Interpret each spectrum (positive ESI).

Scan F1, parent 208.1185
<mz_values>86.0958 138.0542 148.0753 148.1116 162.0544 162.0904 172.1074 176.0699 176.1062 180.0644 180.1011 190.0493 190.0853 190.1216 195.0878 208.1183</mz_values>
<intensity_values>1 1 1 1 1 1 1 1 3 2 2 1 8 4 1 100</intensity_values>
Small ions: 148.1116 C10H14N+, 138.0542 C7H8NO2+, 86.0958 C5H12N+. Possible markers: 86.0958 (leucine or isoleucine immonium). Formula: undetermined. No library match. Eluted at 153 s.

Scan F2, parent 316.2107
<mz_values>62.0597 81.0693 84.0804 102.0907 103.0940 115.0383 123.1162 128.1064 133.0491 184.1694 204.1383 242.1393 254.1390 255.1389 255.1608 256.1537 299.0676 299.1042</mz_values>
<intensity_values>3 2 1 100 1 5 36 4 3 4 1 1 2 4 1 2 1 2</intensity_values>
Ranked ion formulas (unconfirmed): C16H30NO5+ (66% of fragment height). Top candidate: [M+H]+ of C16H29NO5. Under C16H30NO5+: assigned ions: 184.1694 C11H22NO+, 128.1064 C7H14NO+, 123.1162 C9H15+, 115.0383 C5H7O3+, 102.0907 C5H12NO+. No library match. Eluted at 171 s.

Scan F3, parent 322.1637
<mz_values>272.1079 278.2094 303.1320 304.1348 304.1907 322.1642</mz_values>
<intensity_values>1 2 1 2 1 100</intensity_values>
Tentative composition C17H24NO5+. A better scan would help confirm this. Eluted at 181 s.

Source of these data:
MS platform: Q Exactive
Study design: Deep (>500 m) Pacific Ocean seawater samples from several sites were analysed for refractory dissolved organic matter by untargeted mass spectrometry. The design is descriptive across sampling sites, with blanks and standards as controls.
Run type: standard
Study: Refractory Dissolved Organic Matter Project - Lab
